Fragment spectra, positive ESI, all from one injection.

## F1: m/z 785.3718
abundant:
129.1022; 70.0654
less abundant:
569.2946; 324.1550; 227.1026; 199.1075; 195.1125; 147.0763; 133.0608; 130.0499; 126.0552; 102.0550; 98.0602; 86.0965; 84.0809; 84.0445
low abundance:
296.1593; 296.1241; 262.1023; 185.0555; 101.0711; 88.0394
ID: C33H53N8O14+; most likely C33H52N8O14 as [M+H]+. No structure assigned. A better scan would help confirm this. tR 208 s.
Candidates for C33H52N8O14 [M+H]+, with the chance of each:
CC(C)CC(NC(=O)C(CCC(=O)O)NC(=O)C1CCCN1C(=O)C1CCCN1C(=O)C(CO)NC(=O)C(N)CCC(=O)O)C(=O)NC(CC(N)=O)C(=O)O (in silico): 7%
CCC(C)C(NC(=O)C(CCC(=O)O)NC(=O)C1CCCN1C(=O)C1CCCN1C(=O)C(CO)NC(=O)C(N)CCC(=O)O)C(=O)NC(CC(N)=O)C(=O)O (in silico): 3%
something else: 90%
Fragment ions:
70.0654: C4H8N+
84.0445: C4H6NO+
84.0809: C5H10N+
86.0965: C5H12N+
88.0394: C3H6NO2+
98.0602: C5H8NO+
101.0711: C4H9N2O+
102.0550: C4H8NO2+
126.0552: C6H8NO2+
129.1022: C6H13N2O+
130.0499: C5H8NO3+
133.0608: C4H9N2O3+
147.0763: C5H11N2O3+
185.0555: C7H9N2O4+
195.1125: C10H15N2O2+
199.1075: C9H15N2O3+
227.1026: C10H15N2O4+
296.1241: C13H18N3O5+
324.1550: C15H22N3O5+

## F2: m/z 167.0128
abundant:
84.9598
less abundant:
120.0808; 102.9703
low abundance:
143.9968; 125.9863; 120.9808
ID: Reads as calcium adduct ion (CaC5H7N2O2+). tR 319 s.

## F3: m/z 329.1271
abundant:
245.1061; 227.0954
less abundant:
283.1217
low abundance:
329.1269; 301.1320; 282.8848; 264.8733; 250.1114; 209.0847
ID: Losses from the precursor: CH2O2 to 283.1217. Formula candidates: C13H21N4O4S+, score 0.08. tR 360 s.

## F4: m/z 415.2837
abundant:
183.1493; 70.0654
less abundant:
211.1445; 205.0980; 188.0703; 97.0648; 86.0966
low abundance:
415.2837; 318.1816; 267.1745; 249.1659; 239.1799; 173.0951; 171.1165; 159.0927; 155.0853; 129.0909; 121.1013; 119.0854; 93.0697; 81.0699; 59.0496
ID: Fragments with one fitting formula: 97.0648 C6H9O+, 86.0966 C5H12N+, 70.0654 C4H8N+. Possible markers: 70.0654 (proline immonium). tR 361 s.

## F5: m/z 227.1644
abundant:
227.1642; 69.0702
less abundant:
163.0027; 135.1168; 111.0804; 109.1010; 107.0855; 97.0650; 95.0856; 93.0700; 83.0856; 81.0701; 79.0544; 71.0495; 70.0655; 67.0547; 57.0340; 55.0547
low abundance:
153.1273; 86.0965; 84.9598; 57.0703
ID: Fragments with one fitting formula: 153.1273 C10H17O+, 135.1168 C10H15+, 111.0804 C7H11O+, 109.1010 C8H13+, 107.0855 C8H11+, 97.0650 C6H9O+, 95.0856 C7H11+, 93.0700 C7H9+, 83.0856 C6H11+, 81.0701 C6H9+, 79.0544 C6H7+, 71.0495 C4H7O+, 69.0702 C5H9+, 67.0547 C5H7+, 57.0340 C3H5O+, 55.0547 C4H7+. tR 358 s.

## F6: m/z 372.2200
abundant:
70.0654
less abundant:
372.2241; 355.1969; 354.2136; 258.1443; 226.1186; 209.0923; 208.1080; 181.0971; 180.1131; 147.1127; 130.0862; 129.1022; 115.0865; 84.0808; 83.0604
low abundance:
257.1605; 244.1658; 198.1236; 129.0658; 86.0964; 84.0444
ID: Fragments with one fitting formula: 147.1127 C6H15N2O2+, 130.0862 C6H12NO2+, 129.1022 C6H13N2O+, 129.0658 C5H9N2O2+, 115.0865 C5H11N2O+, 86.0964 C5H12N+, 84.0808 C5H10N+, 84.0444 C4H6NO+, 83.0604 C4H7N2+, 70.0654 C4H8N+. Possible markers: 84.0808 (lysine or pipecolate immonium), 70.0654 (proline immonium). tR 201 s.

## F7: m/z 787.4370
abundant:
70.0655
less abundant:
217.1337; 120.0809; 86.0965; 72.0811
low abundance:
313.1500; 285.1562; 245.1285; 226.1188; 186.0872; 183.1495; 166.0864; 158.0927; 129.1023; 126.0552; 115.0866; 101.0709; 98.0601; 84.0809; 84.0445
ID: Best ion formula, uncertain: C38H59N8O10+. tR 260 s.
Fragment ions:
70.0655: C4H8N+
72.0811: C4H10N+
84.0445: C4H6NO+
84.0809: C5H10N+
86.0965: C5H12N+
98.0601: C5H8NO+
101.0709: C4H9N2O+
115.0866: C5H11N2O+
120.0809: C8H10N+
126.0552: C6H8NO2+
129.1023: C6H13N2O+
158.0927: C6H12N3O2+
166.0864: C9H12NO2+
183.1495: C10H19N2O+
217.1337: C13H17N2O+
226.1188: C10H16N3O3+
245.1285: C14H17N2O2+

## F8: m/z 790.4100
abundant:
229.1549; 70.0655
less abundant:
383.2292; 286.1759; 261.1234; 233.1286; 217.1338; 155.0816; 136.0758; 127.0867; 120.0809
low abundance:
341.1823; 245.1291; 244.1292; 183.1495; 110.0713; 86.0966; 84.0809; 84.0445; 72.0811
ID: Best ion formula, uncertain: C41H56N7O9+. A better scan would help confirm this. tR 278 s.
Candidates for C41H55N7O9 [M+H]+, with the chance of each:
CCC(C)C(NC(=O)C1CCCN1C(=O)CNC(=O)C1CCCN1C(=O)C(Cc1ccccc1)NC(=O)C1CCCN1C(=O)C(N)Cc1ccc(O)cc1)C(=O)O: 42%
something else: 58%
Fragment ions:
70.0655: C4H8N+
72.0811: C4H10N+
84.0445: C4H6NO+
86.0966: C5H12N+
110.0713: C5H8N3+
120.0809: C8H10N+
127.0867: C6H11N2O+
136.0758: C8H10NO+
155.0816: C7H11N2O2+
183.1495: C10H19N2O+
217.1338: C13H17N2O+
229.1549: C11H21N2O3+
233.1286: C13H17N2O2+
244.1292: C10H18N3O4+
245.1291: C14H17N2O2+
261.1234: C14H17N2O3+
286.1759: C13H24N3O4+
341.1823: C15H25N4O5+

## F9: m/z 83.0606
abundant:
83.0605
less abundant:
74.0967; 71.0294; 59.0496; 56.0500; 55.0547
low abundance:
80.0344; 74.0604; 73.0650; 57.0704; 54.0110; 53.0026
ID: Best ion formula, uncertain: C4H7N2+. tR 286 s.

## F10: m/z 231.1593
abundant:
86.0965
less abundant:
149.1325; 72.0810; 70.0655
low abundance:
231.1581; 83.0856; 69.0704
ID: Fragments with one fitting formula: 86.0965 C5H12N+, 72.0810 C4H10N+, 70.0655 C4H8N+. Possible markers: 86.0965 (leucine or isoleucine immonium). tR 338 s.

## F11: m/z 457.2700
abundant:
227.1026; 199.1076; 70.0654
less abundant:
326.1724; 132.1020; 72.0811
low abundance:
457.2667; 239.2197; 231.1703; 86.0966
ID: Formula candidates: C26H37N2O5+, score 0.78. Assuming C26H37N2O5+: assigned ions: 231.1703 C11H23N2O3+, 227.1026 C10H15N2O4+, 199.1076 C9H15N2O3+, 132.1020 C6H14NO2+, 86.0966 C5H12N+, 72.0811 C4H10N+, 70.0654 C4H8N+. tR 335 s.

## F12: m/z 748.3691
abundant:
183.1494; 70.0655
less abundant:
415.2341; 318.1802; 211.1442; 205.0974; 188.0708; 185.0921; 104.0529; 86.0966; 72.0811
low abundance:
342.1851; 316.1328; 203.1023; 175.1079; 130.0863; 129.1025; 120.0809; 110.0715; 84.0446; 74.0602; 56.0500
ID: [M+H]+ of C35H53N7O9S; a weak lead is CSCCC(NC(=O)C(NC(=O)C(N)C(C)O)C(C)O)C(=O)N1CCCC1C(=O)NC(CC(C)C)C(=O)NC(Cc1c[nH]c2ccccc12)C(=O)O or something close to it. tR 280 s.
Candidates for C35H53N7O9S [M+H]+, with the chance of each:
CSCCC(NC(=O)C(NC(=O)C(N)C(C)O)C(C)O)C(=O)N1CCCC1C(=O)NC(CC(C)C)C(=O)NC(Cc1c[nH]c2ccccc12)C(=O)O: 33%
something else: 67%
Fragment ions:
56.0500: C3H6N+
70.0655: C4H8N+
72.0811: C4H10N+
74.0602: C3H8NO+
84.0446: C4H6NO+
86.0966: C5H12N+
104.0529: C4H10NS+
110.0715: C5H8N3+
120.0809: C8H10N+
129.1025: C6H13N2O+
130.0863: C6H12NO2+
175.1079: C7H15N2O3+
183.1494: C10H19N2O+
185.0921: C8H13N2O3+
203.1023: C8H15N2O4+
205.0974: C11H13N2O2+
211.1442: C11H19N2O2+

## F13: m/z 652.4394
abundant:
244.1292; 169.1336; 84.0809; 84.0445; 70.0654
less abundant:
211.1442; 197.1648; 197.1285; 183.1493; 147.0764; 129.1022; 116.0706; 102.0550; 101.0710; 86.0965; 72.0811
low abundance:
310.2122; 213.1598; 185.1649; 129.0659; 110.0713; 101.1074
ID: Best ion formula, uncertain: C32H58N7O7+. tR 233 s.
Fragment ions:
70.0654: C4H8N+
72.0811: C4H10N+
84.0445: C4H6NO+
84.0809: C5H10N+
86.0965: C5H12N+
101.0710: C4H9N2O+
101.1074: C5H13N2+
102.0550: C4H8NO2+
110.0713: C5H8N3+
116.0706: C5H10NO2+
129.0659: C5H9N2O2+
129.1022: C6H13N2O+
147.0764: C5H11N2O3+
169.1336: C9H17N2O+
183.1493: C10H19N2O+
185.1649: C10H21N2O+
197.1285: C10H17N2O2+
197.1648: C11H21N2O+
211.1442: C11H19N2O2+
213.1598: C11H21N2O2+
244.1292: C10H18N3O4+
310.2122: C16H28N3O3+

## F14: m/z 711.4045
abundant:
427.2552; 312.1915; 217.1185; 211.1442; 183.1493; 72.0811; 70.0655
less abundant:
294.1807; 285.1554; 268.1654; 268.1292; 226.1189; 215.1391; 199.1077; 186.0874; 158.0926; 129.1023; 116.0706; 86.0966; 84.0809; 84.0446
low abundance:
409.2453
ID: Fragments with one fitting formula: 158.0926 C6H12N3O2+, 129.1023 C6H13N2O+, 116.0706 C5H10NO2+, 86.0966 C5H12N+, 84.0809 C5H10N+, 84.0446 C4H6NO+, 72.0811 C4H10N+, 70.0655 C4H8N+. Possible markers: 86.0966 (leucine or isoleucine immonium), 84.0809 (lysine or pipecolate immonium), 70.0655 (proline immonium). tR 235 s.

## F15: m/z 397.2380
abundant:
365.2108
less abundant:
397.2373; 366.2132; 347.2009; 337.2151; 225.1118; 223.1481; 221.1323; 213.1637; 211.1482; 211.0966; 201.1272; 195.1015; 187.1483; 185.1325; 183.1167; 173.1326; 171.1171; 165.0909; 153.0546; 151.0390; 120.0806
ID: Losses from the precursor: CH4O to 365.2108. Formula candidates: C25H33O4+, score 0.85. Assuming C25H33O4+: main product ions: 365.2108 C24H29O3+, 347.2009 C24H27O2+, 337.2151 C23H29O2+, 225.1118 C12H17O4+, 223.1481 C17H19+, 221.1323 C17H17+, 213.1637 C16H21+, 211.1482 C16H19+, 211.0966 C11H15O4+, 201.1272 C14H17O+, 195.1015 C11H15O3+, 187.1483 C14H19+, 185.1325 C14H17+, 183.1167 C14H15+, 173.1326 C13H17+, 171.1171 C13H15+, 165.0909 C10H13O2+, 153.0546 C8H9O3+, 151.0390 C8H7O3+. tR 351 s.

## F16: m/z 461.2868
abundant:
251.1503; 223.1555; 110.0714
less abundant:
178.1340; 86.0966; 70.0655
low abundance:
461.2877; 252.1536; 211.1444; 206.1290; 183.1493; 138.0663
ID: Fragments with one fitting formula: 138.0663 C6H8N3O+, 110.0714 C5H8N3+, 86.0966 C5H12N+, 70.0655 C4H8N+. Possible markers: 110.0714 (histidine immonium). Formula candidates: C23H37N6O4+, score 0.14. tR 283 s.

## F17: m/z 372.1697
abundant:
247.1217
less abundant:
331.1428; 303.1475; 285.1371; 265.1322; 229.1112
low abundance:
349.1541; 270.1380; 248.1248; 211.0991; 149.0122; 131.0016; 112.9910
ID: No confident match or formula. tR 381 s.

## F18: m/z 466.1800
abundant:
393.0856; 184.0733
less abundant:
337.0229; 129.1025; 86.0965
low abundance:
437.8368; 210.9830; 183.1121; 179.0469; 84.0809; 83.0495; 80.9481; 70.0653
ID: Fragments with one fitting formula: 129.1025 C6H13N2O+, 86.0965 C5H12N+, 84.0809 C5H10N+, 83.0495 C5H7O+, 70.0653 C4H8N+. tR 363 s.

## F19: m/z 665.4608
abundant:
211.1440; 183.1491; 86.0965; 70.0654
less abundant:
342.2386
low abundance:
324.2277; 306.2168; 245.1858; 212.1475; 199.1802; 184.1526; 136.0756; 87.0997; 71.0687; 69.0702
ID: Best ion formula, uncertain: C34H61N6O7+. tR 307 s.
Fragment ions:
70.0654: C4H8N+
86.0965: C5H12N+
136.0756: C8H10NO+
183.1491: C10H19N2O+
211.1440: C11H19N2O2+
245.1858: C12H25N2O3+
324.2277: C17H30N3O3+
342.2386: C17H32N3O4+

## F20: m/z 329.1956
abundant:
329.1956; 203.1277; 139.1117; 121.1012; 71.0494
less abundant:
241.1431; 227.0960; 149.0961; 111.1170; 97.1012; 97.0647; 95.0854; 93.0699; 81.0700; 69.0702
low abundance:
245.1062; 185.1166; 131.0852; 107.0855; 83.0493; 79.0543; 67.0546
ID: Best ion formula, uncertain: C17H29O6+. tR 354 s.
Candidates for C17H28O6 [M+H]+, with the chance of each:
Cyclohexane-1,2-dicarboxylic mono carboxyisooctyl ester, CC(CCCOC(=O)C1CCCCC1C(=O)O)CCCC(=O)O: 10%
something else: 90%
Fragment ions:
67.0546: C5H7+
69.0702: C5H9+
71.0494: C4H7O+
79.0543: C6H7+
81.0700: C6H9+
83.0493: C5H7O+
93.0699: C7H9+
95.0854: C7H11+
97.0647: C6H9O+
97.1012: C7H13+
107.0855: C8H11+
111.1170: C8H15+
121.1012: C9H13+
131.0852: C10H11+ loss of C7H18O6
139.1117: C9H15O+ loss of C8H14O5
149.0961: C10H13O+ loss of C7H16O5
185.1166: C10H17O3+ loss of C7H12O3
203.1277: C10H19O4+ loss of C7H10O2
241.1431: C13H21O4+ loss of C4H8O2
329.1956: C17H29O6+ (precursor)

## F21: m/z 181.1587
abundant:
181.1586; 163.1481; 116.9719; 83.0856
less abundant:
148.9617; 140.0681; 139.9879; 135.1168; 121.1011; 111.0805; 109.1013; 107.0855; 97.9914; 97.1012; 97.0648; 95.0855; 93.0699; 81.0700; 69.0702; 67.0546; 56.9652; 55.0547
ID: The ion is C12H21O+. tR 340 s.
Fragment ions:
55.0547: C4H7+ loss of C8H14O
67.0546: C5H7+ loss of C7H14O
69.0702: C5H9+ loss of C7H12O
81.0700: C6H9+ loss of C6H12O
83.0856: C6H11+ loss of C6H10O
93.0699: C7H9+ loss of C5H12O
95.0855: C7H11+ loss of C5H10O
97.0648: C6H9O+ loss of C6H12
97.1012: C7H13+ loss of C5H8O
107.0855: C8H11+ loss of C4H10O
109.1013: C8H13+ loss of C4H8O
111.0805: C7H11O+ loss of C5H10
121.1011: C9H13+ loss of C3H8O
135.1168: C10H15+ loss of C2H6O
163.1481: C12H19+ loss of H2O
181.1586: C12H21O+ (precursor)

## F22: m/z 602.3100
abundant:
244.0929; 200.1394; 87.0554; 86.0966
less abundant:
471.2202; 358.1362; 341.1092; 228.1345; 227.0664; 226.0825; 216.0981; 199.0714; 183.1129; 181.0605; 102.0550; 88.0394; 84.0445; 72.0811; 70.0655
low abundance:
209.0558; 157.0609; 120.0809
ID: Fragments with one fitting formula: 157.0609 C6H9N2O3+, 120.0809 C8H10N+, 102.0550 C4H8NO2+, 88.0394 C3H6NO2+, 87.0554 C3H7N2O+, 86.0966 C5H12N+, 84.0445 C4H6NO+, 72.0811 C4H10N+, 70.0655 C4H8N+. Possible markers: 86.0966 (leucine or isoleucine immonium), 84.0445 (glutamate or glutamine fragment), 70.0655 (proline immonium). tR 281 s.

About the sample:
Sample origin: Escherichia coli
Instrument: Q Exactive
Preparation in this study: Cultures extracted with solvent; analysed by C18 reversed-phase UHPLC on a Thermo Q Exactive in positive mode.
Method: C18 RP-UHPLC positive, Q Exactive
Study: cheese cultures - Jan 2018
